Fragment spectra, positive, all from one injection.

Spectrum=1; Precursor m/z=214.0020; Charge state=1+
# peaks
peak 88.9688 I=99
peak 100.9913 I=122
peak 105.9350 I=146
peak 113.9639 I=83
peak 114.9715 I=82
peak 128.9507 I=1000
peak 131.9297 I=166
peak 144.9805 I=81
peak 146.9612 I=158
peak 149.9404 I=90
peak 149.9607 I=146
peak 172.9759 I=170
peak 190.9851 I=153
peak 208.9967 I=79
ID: Likely inorganic or metal-containing ion. Estimated probability 0.80. It comes off at 46 s.

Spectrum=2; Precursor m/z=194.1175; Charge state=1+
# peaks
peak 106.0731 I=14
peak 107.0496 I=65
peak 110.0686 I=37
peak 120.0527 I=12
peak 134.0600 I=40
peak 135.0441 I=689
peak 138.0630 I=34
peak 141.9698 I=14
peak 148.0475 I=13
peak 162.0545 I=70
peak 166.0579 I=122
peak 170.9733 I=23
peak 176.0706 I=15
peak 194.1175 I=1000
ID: Composition C11H16NO2+; not identified further. A better scan would help confirm this. Estimated probability 0.97. It comes off at 138 s.
Peak assignments: m/z 107.0496 C7H7O+ loss of C4H9NO; m/z 134.0600 C8H8NO+ loss of C3H8O; m/z 135.0441 C8H7O2+ loss of C3H9N; m/z 194.1175 C11H16NO2+ (precursor)

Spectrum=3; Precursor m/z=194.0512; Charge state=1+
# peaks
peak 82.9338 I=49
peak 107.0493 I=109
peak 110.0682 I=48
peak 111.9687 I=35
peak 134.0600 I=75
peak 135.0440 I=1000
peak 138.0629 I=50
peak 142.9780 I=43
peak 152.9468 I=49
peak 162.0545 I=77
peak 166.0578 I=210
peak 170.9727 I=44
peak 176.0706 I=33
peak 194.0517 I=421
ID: Losses from the precursor: CO to 166.0578. No confident formula. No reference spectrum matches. It comes off at 116 s.

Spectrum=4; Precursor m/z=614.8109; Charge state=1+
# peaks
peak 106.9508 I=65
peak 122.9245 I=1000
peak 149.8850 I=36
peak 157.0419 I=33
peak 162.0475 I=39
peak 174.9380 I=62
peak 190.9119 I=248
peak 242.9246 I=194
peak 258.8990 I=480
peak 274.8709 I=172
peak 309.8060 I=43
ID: Likely inorganic or metal-containing ion. Estimated probability 0.80. It comes off at 34 s.

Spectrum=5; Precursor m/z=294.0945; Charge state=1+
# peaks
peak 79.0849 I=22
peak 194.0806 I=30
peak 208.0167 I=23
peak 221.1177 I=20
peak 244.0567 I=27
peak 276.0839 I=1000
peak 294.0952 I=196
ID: Tentative composition C12H17NNaO6+. Estimated probability 0.65. It comes off at 144 s.
Peak assignments: m/z 276.0839 C12H15NNaO5+ loss of H2O; m/z 294.0952 C12H17NNaO6+ (precursor)

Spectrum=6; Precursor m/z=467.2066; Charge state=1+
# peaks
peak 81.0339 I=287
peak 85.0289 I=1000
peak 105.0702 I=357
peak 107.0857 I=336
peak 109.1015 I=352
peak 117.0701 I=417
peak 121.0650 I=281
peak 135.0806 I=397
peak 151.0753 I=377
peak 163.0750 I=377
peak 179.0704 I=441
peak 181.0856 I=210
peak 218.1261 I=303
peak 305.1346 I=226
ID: Low-mass fragments fit 135.0806 C9H11O+, 121.0650 C8H9O+, 117.0701 C9H9+, 109.1015 C8H13+, 107.0857 C8H11+, 105.0702 C8H9+, 85.0289 C4H5O2+, 81.0339 C5H5O+. No confident formula. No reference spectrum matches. It comes off at 151 s.

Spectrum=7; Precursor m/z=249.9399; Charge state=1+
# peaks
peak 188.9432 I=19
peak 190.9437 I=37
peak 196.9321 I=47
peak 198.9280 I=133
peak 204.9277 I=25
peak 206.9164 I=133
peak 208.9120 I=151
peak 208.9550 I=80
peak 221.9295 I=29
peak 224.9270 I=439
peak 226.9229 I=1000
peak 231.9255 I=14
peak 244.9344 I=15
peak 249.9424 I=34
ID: Likely inorganic or metal-containing ion. Estimated probability 0.80. It comes off at 32 s.

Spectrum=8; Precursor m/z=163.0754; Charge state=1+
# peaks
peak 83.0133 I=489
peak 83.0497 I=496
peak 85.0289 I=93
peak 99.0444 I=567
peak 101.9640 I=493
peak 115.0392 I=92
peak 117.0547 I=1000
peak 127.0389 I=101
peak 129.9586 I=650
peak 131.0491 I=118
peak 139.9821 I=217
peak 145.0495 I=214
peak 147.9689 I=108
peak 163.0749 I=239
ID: Composition C10H11O2+; not identified further. Some main peaks are unassigned, so the spectrum may be mixed. It comes off at 16 s.

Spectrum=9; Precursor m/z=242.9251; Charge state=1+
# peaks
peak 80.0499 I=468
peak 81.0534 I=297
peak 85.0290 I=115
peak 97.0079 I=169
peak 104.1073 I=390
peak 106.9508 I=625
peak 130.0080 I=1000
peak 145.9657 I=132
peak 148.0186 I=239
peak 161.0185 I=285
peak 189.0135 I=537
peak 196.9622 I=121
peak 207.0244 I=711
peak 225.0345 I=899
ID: No confident formula. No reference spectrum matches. It comes off at 34 s.

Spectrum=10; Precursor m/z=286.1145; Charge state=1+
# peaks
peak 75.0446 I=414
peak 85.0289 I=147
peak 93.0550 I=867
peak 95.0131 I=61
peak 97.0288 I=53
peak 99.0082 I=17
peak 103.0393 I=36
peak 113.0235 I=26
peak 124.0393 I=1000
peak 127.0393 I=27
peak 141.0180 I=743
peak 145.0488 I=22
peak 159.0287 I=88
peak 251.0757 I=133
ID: Tentative composition C10H16N5O5+. Another ion of the same compound would help confirm this. Estimated probability 0.61. It comes off at 42 s.
Peak assignments: m/z 75.0446 C3H7O2+; m/z 85.0289 C4H5O2+; m/z 93.0550 C3H9O3+; m/z 95.0131 C5H3O2+; m/z 97.0288 C5H5O2+; m/z 124.0393 C6H6NO2+; m/z 141.0180 C6H5O4+; m/z 159.0287 C6H7O5+

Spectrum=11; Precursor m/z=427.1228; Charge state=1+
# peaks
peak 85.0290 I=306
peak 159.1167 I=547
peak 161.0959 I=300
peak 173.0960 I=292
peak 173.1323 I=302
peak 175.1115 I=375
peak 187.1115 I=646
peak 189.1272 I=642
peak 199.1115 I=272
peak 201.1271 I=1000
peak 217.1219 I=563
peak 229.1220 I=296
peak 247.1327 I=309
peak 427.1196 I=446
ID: Tentatively Theviridoside, COC(=O)C1=COC(OC2OC(CO)C(O)C(O)C2O)C2C(CO)=CCC12O or a related isomer (C17H24O11, [M+Na]+). Estimated probability 0.56. It comes off at 159 s.
Ranked candidates for C17H24O11 [M+Na]+: Theviridoside, COC(=O)C1=COC(OC2OC(CO)C(O)C(O)C2O)C2C(CO)=CCC12O (20%); hastatoside, COC(=O)C1=COC(OC2OC(CO)C(O)C(O)C2O)C2C(C)CC(=O)C12O (6%); gardenoside, COC(=O)C1=COC(OC2OC(CO)C(O)C(O)C2O)C2C1C=CC2(O)CO (6%); COC(=O)C1=COC(OC2OC(CO)C(O)C(O)C2O)C2C1(O)CC1OC12C (5%); other (63%)
Peak assignments: m/z 85.0290 C4H5O2+; m/z 159.1167 C12H15+; m/z 161.0959 C11H13O+; m/z 173.0960 C12H13O+; m/z 173.1323 C13H17+; m/z 175.1115 C12H15O+; m/z 187.1115 C13H15O+; m/z 189.1272 C13H17O+; m/z 199.1115 C14H15O+; m/z 201.1271 C14H17O+; m/z 217.1219 C14H17O2+; m/z 229.1220 C15H17O2+; m/z 247.1327 C15H19O3+; m/z 427.1196 C17H24NaO11+ (precursor)

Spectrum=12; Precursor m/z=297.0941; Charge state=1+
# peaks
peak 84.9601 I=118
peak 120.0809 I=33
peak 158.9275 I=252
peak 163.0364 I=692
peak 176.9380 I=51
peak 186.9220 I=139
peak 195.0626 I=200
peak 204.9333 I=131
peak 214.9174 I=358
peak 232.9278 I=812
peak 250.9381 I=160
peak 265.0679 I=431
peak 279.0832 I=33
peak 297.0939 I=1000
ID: Composition C12H18NaO7+; not identified further. A better scan would help confirm this. It comes off at 162 s.

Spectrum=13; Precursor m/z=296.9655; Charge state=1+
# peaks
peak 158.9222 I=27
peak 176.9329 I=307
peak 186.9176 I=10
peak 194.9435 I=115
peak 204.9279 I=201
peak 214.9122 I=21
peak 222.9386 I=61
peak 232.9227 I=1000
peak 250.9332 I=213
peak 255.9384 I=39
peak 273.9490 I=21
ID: Likely inorganic or metal-containing ion. Estimated probability 0.80. It comes off at 31 s.

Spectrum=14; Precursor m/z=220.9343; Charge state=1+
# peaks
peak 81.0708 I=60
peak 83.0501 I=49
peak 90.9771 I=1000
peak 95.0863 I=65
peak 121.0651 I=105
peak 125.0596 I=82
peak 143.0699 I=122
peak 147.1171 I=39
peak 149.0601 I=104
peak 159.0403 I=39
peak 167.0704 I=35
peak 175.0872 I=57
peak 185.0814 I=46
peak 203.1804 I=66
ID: No confident formula. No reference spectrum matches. It comes off at 80 s.

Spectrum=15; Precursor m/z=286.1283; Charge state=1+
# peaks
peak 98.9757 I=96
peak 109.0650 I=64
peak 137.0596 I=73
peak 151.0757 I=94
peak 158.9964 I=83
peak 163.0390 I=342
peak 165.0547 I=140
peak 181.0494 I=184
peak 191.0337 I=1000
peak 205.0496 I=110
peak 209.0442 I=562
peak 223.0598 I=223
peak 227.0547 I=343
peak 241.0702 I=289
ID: C13H20NO6+; most likely C13H16O6 as [M+NH4]+. No structure assigned. Estimated probability 0.88. It comes off at 162 s.
Peak assignments: m/z 109.0650 C7H9O+; m/z 137.0596 C8H9O2+; m/z 151.0757 C9H11O2+; m/z 165.0547 C9H9O3+; m/z 181.0494 C9H9O4+; m/z 191.0337 C10H7O4+ loss of C3H13NO2; m/z 205.0496 C11H9O4+ loss of C2H11NO2; m/z 209.0442 C10H9O5+ loss of C3H11NO; m/z 223.0598 C11H11O5+ loss of C2H9NO; m/z 227.0547 C10H11O6+ loss of C3H9N; m/z 241.0702 C11H13O6+ loss of C2H7N

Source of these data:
Organism: Stachytarpheta cayennensis
MS platform: Q Exactive
Preparation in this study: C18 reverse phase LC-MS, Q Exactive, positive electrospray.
This injection: material: plant; method: C18 reverse phase, positive mode, Q Exactive; extract: methanol-water (4:1); latitude and longitude as deposited: 21.59 N, 157.96 W
Data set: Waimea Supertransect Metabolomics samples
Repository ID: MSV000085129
